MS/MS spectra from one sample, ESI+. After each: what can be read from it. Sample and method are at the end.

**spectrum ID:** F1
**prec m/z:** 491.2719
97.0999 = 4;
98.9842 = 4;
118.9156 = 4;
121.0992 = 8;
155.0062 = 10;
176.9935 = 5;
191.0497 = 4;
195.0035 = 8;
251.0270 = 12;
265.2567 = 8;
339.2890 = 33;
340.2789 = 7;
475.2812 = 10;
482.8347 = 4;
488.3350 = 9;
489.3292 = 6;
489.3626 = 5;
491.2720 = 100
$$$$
Composition C22H45NaO8P+; not identified further. Another ion of the same compound would help confirm this. It comes off at 474 s.

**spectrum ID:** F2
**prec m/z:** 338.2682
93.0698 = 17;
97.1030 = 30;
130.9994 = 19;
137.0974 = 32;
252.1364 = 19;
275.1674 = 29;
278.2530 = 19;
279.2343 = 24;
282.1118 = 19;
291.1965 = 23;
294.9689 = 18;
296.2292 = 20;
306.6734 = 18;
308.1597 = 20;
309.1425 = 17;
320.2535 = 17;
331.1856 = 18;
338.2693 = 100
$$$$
Best ion formula, uncertain: C20H36NO3+. It comes off at 478 s.

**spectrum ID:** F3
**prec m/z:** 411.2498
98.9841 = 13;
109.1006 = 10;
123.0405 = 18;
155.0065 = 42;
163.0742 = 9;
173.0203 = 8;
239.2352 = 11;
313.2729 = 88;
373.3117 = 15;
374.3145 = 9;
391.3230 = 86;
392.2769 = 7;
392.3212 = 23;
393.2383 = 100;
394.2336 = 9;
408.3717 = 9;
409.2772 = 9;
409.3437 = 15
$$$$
Best ion formula, uncertain: C19H40O7P+. Another ion of the same compound would help confirm this. (p = 0.72). It comes off at 479 s.
Peak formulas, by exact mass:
- 98.9841 H4O4P+
- 109.1006 C8H13+
- 163.0742 C10H11O2+
- 173.0203 C3H10O6P+
- 239.2352 C16H31O+
- 313.2729 C19H37O3+
- 393.2383 C19H38O6P+

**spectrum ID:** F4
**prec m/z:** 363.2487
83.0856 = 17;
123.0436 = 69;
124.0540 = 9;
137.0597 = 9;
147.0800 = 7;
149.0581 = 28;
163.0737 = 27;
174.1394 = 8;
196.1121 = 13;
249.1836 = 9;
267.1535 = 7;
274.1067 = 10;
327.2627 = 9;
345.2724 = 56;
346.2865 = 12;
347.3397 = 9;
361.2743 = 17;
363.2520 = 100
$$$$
By mass alone: 137.0597 C8H9O2+, 123.0436 C7H7O2+, 83.0856 C6H11+. It comes off at 486 s.

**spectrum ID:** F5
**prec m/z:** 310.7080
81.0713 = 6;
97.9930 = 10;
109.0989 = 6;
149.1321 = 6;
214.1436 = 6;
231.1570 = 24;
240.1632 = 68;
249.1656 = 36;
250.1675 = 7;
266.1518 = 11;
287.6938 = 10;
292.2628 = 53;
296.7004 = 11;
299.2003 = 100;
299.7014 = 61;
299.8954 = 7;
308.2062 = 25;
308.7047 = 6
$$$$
No annotation. It comes off at 493 s.

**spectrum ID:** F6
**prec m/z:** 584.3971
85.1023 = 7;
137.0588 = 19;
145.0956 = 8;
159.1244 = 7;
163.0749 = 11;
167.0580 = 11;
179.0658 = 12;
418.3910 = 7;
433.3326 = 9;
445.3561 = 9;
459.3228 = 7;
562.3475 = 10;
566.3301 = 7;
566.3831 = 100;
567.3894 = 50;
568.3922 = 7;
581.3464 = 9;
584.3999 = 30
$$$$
Neutral losses: H2O to 566.3831. By mass alone: 145.0956 C6H13N2O2+. It comes off at 504 s.

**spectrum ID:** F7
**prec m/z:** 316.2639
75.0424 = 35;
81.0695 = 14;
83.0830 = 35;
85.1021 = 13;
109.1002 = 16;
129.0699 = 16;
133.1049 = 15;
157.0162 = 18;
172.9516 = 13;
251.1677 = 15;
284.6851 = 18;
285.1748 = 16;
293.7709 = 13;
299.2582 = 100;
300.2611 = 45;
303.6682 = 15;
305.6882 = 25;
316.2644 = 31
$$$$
By mass alone: 129.0699 C10H9+, 109.1002 C8H13+, 81.0695 C6H9+. It comes off at 505 s.

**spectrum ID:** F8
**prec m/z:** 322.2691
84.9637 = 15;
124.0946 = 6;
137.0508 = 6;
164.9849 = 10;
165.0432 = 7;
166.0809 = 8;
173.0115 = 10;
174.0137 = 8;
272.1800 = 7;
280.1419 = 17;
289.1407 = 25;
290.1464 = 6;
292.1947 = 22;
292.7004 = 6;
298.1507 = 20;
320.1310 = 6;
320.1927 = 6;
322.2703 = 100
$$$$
Best ion formula, uncertain: C18H37NNaO2+. Another ion of the same compound would help confirm this. It comes off at 517 s.

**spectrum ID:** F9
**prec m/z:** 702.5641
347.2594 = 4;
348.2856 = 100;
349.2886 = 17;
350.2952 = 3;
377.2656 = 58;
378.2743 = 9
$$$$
Tentative formulas, best first: C43H76NO6+ (score 0.66, explains 92%). It comes off at 535 s.

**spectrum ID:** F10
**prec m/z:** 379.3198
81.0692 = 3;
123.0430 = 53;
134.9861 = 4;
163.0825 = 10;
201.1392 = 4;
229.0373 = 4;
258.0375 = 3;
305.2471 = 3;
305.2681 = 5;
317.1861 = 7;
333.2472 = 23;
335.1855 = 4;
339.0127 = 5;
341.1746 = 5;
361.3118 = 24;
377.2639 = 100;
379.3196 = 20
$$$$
Best ion formula, uncertain: C24H43O3+. It comes off at 539 s.

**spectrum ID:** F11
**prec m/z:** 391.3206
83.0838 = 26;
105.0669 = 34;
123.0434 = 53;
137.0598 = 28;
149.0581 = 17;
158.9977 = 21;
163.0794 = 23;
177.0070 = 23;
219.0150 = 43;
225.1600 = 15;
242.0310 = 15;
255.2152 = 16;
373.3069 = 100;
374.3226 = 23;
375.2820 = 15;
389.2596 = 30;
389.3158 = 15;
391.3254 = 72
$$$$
By mass alone: 137.0598 C8H9O2+. It comes off at 541 s.

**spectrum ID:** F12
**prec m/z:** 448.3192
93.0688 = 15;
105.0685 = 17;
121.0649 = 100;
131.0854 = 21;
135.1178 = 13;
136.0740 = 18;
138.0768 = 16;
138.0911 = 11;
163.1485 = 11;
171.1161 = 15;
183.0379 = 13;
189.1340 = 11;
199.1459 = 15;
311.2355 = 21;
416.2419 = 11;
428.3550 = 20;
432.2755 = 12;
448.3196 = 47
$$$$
By mass alone: 171.1161 C13H15+, 138.0911 C8H12NO+, 131.0854 C10H11+, 121.0649 C8H9O+, 105.0685 C8H9+, 93.0688 C7H9+. It comes off at 548 s.

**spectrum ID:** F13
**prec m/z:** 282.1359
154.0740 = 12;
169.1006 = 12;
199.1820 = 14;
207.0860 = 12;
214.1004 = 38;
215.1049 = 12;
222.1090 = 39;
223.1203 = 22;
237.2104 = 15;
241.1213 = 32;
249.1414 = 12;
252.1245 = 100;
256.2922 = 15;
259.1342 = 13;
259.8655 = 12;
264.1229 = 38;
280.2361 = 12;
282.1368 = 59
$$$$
Neutral losses: CH2O to 252.1245. It comes off at 553 s.

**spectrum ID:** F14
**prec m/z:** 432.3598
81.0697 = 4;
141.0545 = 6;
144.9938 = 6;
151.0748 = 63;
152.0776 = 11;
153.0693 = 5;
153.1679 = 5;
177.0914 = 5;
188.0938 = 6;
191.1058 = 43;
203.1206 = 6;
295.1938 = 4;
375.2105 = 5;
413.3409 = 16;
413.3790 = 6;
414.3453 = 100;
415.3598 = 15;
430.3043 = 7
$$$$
By mass alone: 141.0545 C7H9O3+. Tentative formulas, best first: C24H51NO3P+ (score 0.08, explains 55%). It comes off at 625 s.

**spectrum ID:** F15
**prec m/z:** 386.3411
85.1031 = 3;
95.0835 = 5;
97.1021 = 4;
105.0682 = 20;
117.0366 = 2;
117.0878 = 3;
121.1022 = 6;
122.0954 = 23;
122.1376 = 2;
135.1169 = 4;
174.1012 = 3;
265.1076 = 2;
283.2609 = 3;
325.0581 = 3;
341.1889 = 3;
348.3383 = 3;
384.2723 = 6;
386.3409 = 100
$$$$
Ion C26H44NO+, likely [M+H]+ of C26H43NO; structure open. It comes off at 661 s.

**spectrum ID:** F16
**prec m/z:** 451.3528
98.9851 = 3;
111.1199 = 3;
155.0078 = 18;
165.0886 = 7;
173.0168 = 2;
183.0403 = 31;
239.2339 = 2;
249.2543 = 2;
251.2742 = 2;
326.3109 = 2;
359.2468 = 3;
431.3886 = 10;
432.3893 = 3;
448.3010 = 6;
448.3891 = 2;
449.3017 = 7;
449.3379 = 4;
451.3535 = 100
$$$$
Composition C29H48NaO2+; not identified further. Another ion of the same compound would help confirm this. It comes off at 662 s.

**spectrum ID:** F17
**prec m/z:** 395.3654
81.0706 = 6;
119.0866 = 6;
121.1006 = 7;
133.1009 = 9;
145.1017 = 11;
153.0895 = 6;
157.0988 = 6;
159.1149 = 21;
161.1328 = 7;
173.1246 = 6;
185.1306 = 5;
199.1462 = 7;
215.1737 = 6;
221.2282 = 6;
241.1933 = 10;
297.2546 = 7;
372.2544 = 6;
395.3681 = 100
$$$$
By mass alone: 133.1009 C10H13+, 121.1006 C9H13+. It comes off at 675 s.

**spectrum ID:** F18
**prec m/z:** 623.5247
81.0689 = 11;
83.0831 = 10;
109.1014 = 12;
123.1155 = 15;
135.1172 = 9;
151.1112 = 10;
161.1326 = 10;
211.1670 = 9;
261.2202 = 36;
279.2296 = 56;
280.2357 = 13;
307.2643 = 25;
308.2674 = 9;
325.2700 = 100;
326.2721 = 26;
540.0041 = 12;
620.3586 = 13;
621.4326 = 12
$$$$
Best ion formula, uncertain: C38H71O6+. A better scan would help confirm this. It comes off at 709 s.

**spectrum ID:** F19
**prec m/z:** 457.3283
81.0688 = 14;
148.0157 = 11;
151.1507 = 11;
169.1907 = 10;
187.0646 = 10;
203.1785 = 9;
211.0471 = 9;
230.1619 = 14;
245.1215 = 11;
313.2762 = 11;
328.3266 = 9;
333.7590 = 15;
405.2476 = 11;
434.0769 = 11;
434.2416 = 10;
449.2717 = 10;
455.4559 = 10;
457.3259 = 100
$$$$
Best ion formula, uncertain: C27H46NaO4+. Another ion of the same compound would help confirm this. It comes off at 709 s.

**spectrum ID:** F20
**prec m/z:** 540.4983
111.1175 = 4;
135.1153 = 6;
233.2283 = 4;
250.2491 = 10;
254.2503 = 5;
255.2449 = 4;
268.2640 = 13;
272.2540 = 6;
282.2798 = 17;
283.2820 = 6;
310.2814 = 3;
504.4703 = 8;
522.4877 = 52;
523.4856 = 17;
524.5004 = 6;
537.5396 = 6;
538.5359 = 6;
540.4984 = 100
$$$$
Composition C33H66NO4+; not identified further. It comes off at 731 s.

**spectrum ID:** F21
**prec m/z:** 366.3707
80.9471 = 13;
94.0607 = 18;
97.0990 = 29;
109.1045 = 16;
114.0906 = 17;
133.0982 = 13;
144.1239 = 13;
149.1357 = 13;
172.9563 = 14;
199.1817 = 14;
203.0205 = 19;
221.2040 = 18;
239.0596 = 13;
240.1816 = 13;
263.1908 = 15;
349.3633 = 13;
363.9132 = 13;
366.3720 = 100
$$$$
Best ion formula, uncertain: C24H48NO+. A better scan would help confirm this. Some main peaks are unassigned, so the spectrum may be mixed. It comes off at 734 s.

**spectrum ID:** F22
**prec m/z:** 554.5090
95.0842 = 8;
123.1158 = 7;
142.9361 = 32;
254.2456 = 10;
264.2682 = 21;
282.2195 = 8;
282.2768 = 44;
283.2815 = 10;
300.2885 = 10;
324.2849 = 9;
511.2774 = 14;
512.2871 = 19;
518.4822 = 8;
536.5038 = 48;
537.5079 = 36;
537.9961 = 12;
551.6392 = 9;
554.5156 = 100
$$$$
By mass alone: 123.1158 C9H15+, 95.0842 C7H11+. It comes off at 745 s.

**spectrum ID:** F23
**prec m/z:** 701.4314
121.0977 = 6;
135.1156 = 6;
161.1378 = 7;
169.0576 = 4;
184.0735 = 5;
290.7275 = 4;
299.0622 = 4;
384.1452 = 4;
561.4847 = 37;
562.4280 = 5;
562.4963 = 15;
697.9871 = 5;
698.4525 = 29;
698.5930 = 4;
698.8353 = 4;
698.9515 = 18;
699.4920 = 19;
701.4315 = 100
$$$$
By mass alone: 135.1156 C10H15+. It comes off at 771 s.

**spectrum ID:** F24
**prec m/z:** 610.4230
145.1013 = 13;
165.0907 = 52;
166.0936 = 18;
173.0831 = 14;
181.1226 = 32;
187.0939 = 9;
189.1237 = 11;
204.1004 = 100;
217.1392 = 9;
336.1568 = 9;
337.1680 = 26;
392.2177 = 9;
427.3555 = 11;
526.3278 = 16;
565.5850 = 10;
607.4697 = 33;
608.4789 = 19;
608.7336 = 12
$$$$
By mass alone: 145.1013 C11H13+. It comes off at 798 s.

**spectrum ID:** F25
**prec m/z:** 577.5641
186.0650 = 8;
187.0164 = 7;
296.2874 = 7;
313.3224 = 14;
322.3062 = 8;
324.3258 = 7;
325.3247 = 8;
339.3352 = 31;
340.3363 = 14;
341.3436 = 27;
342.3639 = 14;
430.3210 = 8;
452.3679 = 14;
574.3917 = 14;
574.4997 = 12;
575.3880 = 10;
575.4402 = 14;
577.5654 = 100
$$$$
Unknown. It comes off at 808 s.

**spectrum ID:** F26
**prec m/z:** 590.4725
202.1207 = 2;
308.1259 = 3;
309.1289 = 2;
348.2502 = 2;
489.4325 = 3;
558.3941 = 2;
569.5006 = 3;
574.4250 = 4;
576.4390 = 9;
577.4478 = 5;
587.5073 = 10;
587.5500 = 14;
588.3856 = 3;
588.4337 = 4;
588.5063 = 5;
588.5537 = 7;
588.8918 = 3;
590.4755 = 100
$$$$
Composition C34H65NNaO5+; not identified further. Another ion of the same compound would help confirm this. It comes off at 809 s.

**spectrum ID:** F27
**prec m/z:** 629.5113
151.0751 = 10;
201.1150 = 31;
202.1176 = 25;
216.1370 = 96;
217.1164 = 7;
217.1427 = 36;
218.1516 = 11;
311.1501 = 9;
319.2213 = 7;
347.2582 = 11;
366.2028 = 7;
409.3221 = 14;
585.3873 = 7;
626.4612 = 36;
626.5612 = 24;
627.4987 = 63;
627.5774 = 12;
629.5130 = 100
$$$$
Best ion formula, uncertain: C40H69O5+. Another ion of the same compound would help confirm this. It comes off at 812 s.

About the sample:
Organism: Mus musculus
Acquired on: maXis
Treatment: Streptococcus with saline
Material: feces
Data set: CalTech murine model autism study
Accession: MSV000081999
